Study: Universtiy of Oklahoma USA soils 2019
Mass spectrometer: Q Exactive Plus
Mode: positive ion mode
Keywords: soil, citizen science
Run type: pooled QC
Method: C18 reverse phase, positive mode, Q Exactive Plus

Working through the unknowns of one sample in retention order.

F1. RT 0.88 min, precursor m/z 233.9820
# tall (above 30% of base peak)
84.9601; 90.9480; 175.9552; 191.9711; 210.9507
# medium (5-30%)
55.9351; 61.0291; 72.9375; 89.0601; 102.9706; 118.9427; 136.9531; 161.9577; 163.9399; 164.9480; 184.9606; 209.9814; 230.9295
Likely inorganic or metal-containing ion. Confidence 0.80.

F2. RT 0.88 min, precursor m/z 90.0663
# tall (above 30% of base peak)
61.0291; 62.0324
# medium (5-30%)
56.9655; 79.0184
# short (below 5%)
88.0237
By mass alone: 61.0291 C2H5O2+.

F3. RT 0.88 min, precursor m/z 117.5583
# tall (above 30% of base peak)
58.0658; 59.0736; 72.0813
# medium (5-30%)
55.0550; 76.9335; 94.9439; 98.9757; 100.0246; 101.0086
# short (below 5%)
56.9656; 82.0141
Not annotated.
